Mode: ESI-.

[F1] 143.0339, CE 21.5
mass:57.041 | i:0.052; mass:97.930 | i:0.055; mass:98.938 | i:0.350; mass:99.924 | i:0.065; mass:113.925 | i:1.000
Likely inorganic or metal-containing ion. The spectrum may be mixed. Observed at 373 s.

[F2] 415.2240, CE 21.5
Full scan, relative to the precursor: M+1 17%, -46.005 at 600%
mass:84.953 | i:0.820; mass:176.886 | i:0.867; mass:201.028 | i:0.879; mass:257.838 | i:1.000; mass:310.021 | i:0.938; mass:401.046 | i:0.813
Tentative composition C23H31N2O5-. Another ion of the same compound would help confirm this. Much of the strong signal is not assigned to this ion. Observed at 370 s.

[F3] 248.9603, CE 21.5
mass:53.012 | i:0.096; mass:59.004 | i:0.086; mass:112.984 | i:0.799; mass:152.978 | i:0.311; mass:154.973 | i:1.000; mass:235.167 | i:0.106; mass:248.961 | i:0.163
Likely inorganic or metal-containing ion. Observed at 361 s.

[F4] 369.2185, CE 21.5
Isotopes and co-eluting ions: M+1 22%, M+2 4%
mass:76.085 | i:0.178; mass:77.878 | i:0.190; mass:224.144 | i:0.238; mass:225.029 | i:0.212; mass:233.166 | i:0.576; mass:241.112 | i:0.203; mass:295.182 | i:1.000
Tentative composition C22H29N2O3-. This scan alone may not settle the call. Observed at 370 s.
Peaks: 224.144: C16H18N-; 233.166: C14H21N2O-; 241.112: C15H15NO2-•; 295.182: C19H23N2O-

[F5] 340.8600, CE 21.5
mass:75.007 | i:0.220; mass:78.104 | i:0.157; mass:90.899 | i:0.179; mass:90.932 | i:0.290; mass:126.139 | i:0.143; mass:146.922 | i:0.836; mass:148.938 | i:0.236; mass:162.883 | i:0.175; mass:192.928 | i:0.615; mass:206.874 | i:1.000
Likely inorganic or metal-containing ion. Observed at 371 s.

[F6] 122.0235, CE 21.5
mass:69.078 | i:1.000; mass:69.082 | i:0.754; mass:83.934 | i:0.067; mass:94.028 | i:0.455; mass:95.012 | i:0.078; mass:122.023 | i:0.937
Likely inorganic or metal-containing ion. This scan alone may not settle the call. Observed at 372 s.

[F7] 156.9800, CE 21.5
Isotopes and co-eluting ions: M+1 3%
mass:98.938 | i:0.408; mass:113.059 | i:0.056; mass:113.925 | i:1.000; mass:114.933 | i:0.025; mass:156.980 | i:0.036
Likely inorganic or metal-containing ion. Observed at 370 s.

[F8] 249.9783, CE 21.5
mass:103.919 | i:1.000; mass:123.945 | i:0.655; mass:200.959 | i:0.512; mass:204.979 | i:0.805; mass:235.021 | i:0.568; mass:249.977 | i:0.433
Likely inorganic or metal-containing ion. The spectrum may be mixed. Observed at 363 s.

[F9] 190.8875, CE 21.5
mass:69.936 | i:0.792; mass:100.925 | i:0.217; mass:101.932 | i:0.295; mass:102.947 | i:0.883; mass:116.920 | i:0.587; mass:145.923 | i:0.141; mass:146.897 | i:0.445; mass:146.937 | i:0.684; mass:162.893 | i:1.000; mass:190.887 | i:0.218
Likely inorganic or metal-containing ion. The spectrum may be mixed. Observed at 371 s.

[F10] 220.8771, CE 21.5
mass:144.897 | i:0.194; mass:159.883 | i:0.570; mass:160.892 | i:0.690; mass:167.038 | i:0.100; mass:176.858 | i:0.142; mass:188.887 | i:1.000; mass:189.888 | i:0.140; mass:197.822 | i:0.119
Likely inorganic or metal-containing ion. The spectrum may be mixed. Observed at 364 s.

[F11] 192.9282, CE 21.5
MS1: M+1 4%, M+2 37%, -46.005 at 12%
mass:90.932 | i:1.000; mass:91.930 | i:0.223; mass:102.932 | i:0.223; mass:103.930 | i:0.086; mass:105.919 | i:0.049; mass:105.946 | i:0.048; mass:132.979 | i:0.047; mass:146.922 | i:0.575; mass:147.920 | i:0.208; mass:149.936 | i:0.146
Likely inorganic or metal-containing ion. Observed at 368 s.

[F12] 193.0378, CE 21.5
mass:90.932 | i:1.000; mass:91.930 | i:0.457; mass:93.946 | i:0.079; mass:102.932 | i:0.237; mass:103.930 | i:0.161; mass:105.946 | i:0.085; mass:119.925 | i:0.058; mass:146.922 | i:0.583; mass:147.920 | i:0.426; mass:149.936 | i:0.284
Likely inorganic or metal-containing ion. The spectrum may be mixed. Observed at 374 s.

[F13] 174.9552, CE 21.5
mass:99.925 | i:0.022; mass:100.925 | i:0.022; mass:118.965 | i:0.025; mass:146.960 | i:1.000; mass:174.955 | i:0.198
Likely inorganic or metal-containing ion. Observed at 361 s.

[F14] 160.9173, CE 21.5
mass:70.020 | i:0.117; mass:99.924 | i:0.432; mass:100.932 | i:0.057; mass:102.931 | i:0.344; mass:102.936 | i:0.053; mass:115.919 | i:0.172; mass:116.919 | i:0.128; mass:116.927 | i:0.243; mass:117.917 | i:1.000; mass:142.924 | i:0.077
Likely inorganic or metal-containing ion. The spectrum may be mixed. Observed at 366 s.

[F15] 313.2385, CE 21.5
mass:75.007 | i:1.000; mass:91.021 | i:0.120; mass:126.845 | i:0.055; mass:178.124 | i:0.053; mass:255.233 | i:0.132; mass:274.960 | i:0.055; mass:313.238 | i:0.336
C18H33O4-; most likely C18H34O4 as [M-H]-. No structure assigned. Much of the strong signal is not assigned to this ion. Observed at 371 s.

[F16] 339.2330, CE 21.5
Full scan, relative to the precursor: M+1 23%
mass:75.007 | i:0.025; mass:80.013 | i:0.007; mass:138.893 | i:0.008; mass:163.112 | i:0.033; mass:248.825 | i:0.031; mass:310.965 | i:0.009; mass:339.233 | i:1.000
[M-H]- of C23H32O2; best candidate, uncertain: 2,2`-Methylenebis(6-tert-butyl-p-cresol), Cc1cc(Cc2cc(C)cc(C(C)(C)C)c2O)c(O)c(C(C)(C)C)c1. Observed at 361 s.

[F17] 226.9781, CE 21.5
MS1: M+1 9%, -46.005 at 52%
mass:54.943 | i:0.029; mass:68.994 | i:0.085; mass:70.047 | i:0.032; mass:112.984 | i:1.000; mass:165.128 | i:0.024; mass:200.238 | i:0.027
Likely inorganic or metal-containing ion. This scan alone may not settle the call. Observed at 368 s.

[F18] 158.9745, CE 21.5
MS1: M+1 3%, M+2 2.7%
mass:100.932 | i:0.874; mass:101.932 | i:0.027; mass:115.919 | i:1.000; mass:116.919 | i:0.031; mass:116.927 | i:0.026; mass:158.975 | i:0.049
Likely inorganic or metal-containing ion. Observed at 367 s.

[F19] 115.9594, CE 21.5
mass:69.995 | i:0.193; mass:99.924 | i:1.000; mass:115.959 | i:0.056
Likely inorganic or metal-containing ion. This scan alone may not settle the call. The spectrum may be mixed. Observed at 372 s.

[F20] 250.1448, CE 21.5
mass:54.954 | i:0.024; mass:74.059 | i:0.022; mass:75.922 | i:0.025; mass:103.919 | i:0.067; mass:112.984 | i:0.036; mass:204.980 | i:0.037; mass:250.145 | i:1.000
Likely inorganic or metal-containing ion. This scan alone may not settle the call. Observed at 375 s.

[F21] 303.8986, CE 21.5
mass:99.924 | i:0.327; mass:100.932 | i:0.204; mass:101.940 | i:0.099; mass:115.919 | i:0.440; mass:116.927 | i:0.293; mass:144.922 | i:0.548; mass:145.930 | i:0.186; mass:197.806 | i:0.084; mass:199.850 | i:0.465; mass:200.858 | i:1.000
Likely inorganic or metal-containing ion. Observed at 372 s.

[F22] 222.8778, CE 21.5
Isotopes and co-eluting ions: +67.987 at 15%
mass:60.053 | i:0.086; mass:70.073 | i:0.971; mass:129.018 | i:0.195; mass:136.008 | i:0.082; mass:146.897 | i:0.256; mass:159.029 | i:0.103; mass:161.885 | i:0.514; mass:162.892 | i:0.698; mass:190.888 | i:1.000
Likely inorganic or metal-containing ion. Observed at 363 s.

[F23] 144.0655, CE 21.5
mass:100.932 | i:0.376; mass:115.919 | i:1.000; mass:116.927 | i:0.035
Likely inorganic or metal-containing ion. Observed at 375 s.

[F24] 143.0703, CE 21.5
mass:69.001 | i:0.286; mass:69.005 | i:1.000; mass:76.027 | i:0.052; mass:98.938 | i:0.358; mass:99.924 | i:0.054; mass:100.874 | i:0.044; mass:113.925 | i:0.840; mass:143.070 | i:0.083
Likely inorganic or metal-containing ion. This scan alone may not settle the call. The spectrum may be mixed. Observed at 362 s.

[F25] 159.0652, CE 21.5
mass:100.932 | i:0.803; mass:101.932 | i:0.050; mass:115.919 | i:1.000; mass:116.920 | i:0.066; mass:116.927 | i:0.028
Likely inorganic or metal-containing ion. The spectrum may be mixed. Observed at 363 s.

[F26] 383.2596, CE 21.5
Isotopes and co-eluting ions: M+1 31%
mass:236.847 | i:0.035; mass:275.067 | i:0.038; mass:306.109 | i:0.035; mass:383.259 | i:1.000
Tentative composition C25H35O3-. Observed at 367 s.

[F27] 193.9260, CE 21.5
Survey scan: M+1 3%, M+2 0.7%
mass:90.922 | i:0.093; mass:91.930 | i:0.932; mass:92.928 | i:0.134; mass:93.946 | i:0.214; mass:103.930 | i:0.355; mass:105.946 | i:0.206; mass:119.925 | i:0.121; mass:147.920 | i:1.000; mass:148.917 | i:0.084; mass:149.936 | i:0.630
Likely inorganic or metal-containing ion. Observed at 368 s.

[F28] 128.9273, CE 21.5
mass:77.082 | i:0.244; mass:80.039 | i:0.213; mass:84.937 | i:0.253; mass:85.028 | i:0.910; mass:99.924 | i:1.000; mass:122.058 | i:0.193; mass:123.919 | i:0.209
Likely inorganic or metal-containing ion. This scan alone may not settle the call. The spectrum may be mixed. Observed at 370 s.

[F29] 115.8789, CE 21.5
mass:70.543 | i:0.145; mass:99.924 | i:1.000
Likely inorganic or metal-containing ion. This scan alone may not settle the call. The spectrum may be mixed. Observed at 368 s.

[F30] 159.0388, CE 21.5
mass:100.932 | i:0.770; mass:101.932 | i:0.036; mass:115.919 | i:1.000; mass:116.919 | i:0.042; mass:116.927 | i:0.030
Likely inorganic or metal-containing ion. The spectrum may be mixed. Observed at 362 s.

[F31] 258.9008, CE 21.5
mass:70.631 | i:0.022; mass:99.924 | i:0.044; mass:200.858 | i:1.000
Likely inorganic or metal-containing ion. This scan alone may not settle the call. Observed at 363 s.

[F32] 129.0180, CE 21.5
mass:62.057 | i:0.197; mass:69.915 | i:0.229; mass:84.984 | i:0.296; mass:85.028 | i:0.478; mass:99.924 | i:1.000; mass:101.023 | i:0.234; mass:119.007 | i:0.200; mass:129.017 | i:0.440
Likely inorganic or metal-containing ion. The spectrum may be mixed. Observed at 365 s.

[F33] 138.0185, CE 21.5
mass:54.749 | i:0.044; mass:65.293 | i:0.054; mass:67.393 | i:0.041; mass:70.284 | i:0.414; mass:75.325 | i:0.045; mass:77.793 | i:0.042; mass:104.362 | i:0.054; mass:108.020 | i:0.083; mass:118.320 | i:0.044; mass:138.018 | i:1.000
Likely inorganic or metal-containing ion. This scan alone may not settle the call. Observed at 375 s.

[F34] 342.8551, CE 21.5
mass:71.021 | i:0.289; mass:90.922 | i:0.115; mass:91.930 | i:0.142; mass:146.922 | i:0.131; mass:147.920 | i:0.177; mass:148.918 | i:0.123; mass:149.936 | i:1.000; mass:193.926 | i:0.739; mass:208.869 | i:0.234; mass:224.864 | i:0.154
Likely inorganic or metal-containing ion. Observed at 366 s.

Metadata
Source: Solanum lycopersicum
Mass spectrometer: Thermo Q Exactive Plus Orbitrap
Treatment: hypoxia (48 h waterlogging)
Material: roots
Method: C30 reversed phase, negative mode
Strain: Moneymaker
Extract: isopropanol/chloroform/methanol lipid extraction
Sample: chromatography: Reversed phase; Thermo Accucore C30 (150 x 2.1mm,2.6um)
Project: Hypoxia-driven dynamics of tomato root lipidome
